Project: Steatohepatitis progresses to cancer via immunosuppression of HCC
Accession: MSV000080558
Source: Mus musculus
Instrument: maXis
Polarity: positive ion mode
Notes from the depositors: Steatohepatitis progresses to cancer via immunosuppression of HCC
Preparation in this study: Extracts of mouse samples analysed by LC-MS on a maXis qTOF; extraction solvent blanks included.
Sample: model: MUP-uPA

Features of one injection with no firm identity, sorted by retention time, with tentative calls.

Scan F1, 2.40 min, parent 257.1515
(140.0720 100.0) (C7H10NO2+); (112.0773 79.2) (C6H10NO+); (257.1501 39.1) (C12H21N2O4+ (precursor)); (130.0866 28.7) (C6H12NO2+); (211.1441 28.7) (C11H19N2O2+ loss of CH2O2); (84.0792 22.3) (C5H10N+); (86.1001 17.3); (116.0714 17.3) (C5H10NO2+); (147.1121 17.3) (C6H15N2O2+); (157.1299 14.9); (85.0635 13.3) (C5H9O+); (248.1579 12.6); (76.0398 11.8) (C2H6NO2+); (104.0521 11.8); (207.0537 11.8); (244.1011 11.6); (171.0284 10.4); (235.0507 10.4); (165.1078 10.0); (158.0963 9.5) (C11H12N+ loss of CH9NO4); (136.0807 9.0); (124.1167 8.8).
Best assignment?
Tentative composition C12H21N2O4+. Class: Carboxylic acids and derivatives. (p = 0.79)

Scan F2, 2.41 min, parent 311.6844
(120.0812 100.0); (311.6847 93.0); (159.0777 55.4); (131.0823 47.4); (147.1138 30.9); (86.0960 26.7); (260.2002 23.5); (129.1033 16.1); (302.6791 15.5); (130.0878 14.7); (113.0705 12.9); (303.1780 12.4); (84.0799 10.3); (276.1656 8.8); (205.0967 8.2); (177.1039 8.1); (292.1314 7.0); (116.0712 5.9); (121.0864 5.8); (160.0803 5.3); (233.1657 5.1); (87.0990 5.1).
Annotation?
Small ions: 86.0960 C5H12N+, 84.0799 C5H10N+. Possible markers: 86.0960 (leucine or isoleucine immonium).

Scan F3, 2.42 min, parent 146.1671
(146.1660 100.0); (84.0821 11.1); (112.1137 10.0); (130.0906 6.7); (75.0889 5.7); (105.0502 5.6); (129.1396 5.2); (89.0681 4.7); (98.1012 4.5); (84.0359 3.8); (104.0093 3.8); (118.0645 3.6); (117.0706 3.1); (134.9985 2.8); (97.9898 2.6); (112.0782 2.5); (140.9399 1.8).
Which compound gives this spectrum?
Tentative composition C7H20N3+. This scan alone may not settle the call.

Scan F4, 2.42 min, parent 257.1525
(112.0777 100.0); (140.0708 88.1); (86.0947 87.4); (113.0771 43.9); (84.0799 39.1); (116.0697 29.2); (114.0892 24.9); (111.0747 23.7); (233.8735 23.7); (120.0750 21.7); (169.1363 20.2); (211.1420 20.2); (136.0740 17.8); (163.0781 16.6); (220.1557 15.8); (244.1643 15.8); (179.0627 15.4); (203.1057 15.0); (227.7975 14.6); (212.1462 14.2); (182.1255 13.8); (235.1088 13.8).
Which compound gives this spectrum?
Small ions: 112.0777 C6H10NO+, 84.0799 C5H10N+. Possible markers: 84.0799 (lysine or pipecolate immonium).

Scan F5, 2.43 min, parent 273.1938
(273.1951 100.0) (C12H25N4O3+ (precursor)); (214.1454 33.8) (C11H20NO3+ loss of CH5N3); (160.1090 31.1) (C6H14N3O2+); (86.0948 13.5) (C5H12N+); (129.1025 9.9) (C6H13N2O+); (215.1481 9.6); (168.1405 9.0) (C10H18NO+); (130.0902 5.0); (147.1164 5.0); (132.1054 4.7); (249.1276 4.1); (179.0724 3.6); (169.1432 3.2); (151.0735 3.1); (161.1119 2.8); (177.1027 2.8) (C10H13N2O+ loss of C2H12N2O2); (136.0755 2.8) (C8H10NO+); (256.1676 2.7) (C12H22N3O3+ loss of NH3); (120.0839 2.5); (175.0856 2.4); (213.1589 2.4) (C11H21N2O2+ loss of CH4N2O); (125.0732 2.4) (C6H9N2O+).
Identity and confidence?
Likely formula C12H24N4O3 ([M+H]+, ion C12H25N4O3+). Class: Carboxylic acids and derivatives. This scan alone may not settle the call. (p = 0.86).
Structure candidates for C12H24N4O3 [M+H]+, most likely first: 0.10 CCC(C)C(NC(=O)CCCCNC(=N)N)C(=O)O (in silico); 0.06 CC(C)CC(NC(=O)CCCCNC(=N)N)C(=O)O (in silico); 0.84 none of these

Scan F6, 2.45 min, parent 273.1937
(273.1940 100.0) (C12H25N4O3+ (precursor)); (214.1452 41.5) (C11H20NO3+ loss of CH5N3); (86.0965 23.2) (C5H12N+); (168.1401 19.7) (C10H18NO+); (160.1093 17.9) (C6H14N3O2+); (129.1039 10.0) (C6H13N2O+); (257.0914 6.1); (100.0763 6.1) (C5H10NO+); (249.1062 5.0); (173.0893 4.9); (161.1106 4.8); (169.1453 4.8); (256.1686 4.7) (C12H22N3O3+ loss of NH3); (260.1965 4.7); (215.1580 4.6); (120.0835 4.2); (112.0756 4.0) (C6H10NO+); (213.1592 3.8) (C11H21N2O2+ loss of CH4N2O); (159.0972 3.8); (147.1131 3.6) (C6H15N2O2+); (170.0616 3.6); (84.0809 3.5) (C5H10N+).
What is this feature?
Likely formula C12H24N4O3 ([M+H]+, ion C12H25N4O3+). Class: Carboxylic acids and derivatives. This scan alone may not settle the call. (p = 0.85).
Structure candidates for C12H24N4O3 [M+H]+, most likely first: 0.10 CCC(C)C(NC(=O)CCCCNC(=N)N)C(=O)O (in silico); 0.06 CC(C)CC(NC(=O)CCCCNC(=N)N)C(=O)O (in silico); 0.84 none of these

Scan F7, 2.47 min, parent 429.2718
(429.2679 100.0) (C20H37N4O6+ (precursor)); (86.0957 40.8) (C5H12N+); (116.0716 40.7) (C5H10NO2+); (217.1192 27.9) (C9H17N2O4+); (427.2484 25.2); (187.1128 23.5) (C13H15O+); (314.1736 21.4); (213.1605 21.2) (C11H21N2O2+); (213.1235 18.7) (C10H17N2O3+); (185.1645 15.8) (C10H21N2O+); (110.0723 14.7) (C5H8N3+); (244.1673 14.6) (C11H22N3O3+); (215.1415 12.9); (316.1527 11.0) (C13H22N3O6+); (219.1349 10.7) (C9H19N2O4+); (314.2102 10.4) (C15H28N3O4+); (129.1018 10.2) (C6H13N2O+); (427.7358 9.6); (426.7095 9.3); (136.0748 9.2); (326.2377 9.2); (159.1141 9.0) (C7H15N2O2+).
What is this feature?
Likely formula C20H36N4O6 ([M+H]+, ion C20H37N4O6+). This scan alone may not settle the call. (p = 0.91).
Structure candidates for C20H36N4O6 [M+H]+, most likely first: 0.07 CCC(C)C(NC(=O)C1CCCN1C(=O)C(NC(=O)C(N)C(C)O)C(C)C)C(=O)O (in silico); 0.05 CC(C)CC(NC(=O)C1CCCN1C(=O)C(NC(=O)C(N)C(C)O)C(C)C)C(=O)O (in silico); 0.88 none of these

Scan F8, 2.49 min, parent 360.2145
(221.1305 100.0); (86.0964 67.0) (C5H12N+); (120.0816 52.4) (C8H10N+); (243.1346 52.4) (C11H19N2O4+); (116.0711 44.1) (C5H10NO2+); (229.1204 42.3); (129.1040 26.7) (C6H13N2O+); (249.1244 22.7) (C13H17N2O3+); (242.1497 22.5) (C11H20N3O3+); (215.1388 21.1) (C10H19N2O3+); (132.1020 19.8) (C6H14NO2+); (176.1121 18.3); (228.1340 17.9) (C10H18N3O3+); (345.2286 17.9); (358.2042 17.6); (201.1255 16.5) (C9H17N2O3+); (84.0434 15.2) (C4H6NO+); (342.2100 14.5); (343.1933 14.2); (217.1361 12.9) (C13H17N2O+); (222.1356 12.6); (175.1197 12.4).
Annotation?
Tentative composition C16H30N3O6+. (p = 0.59)
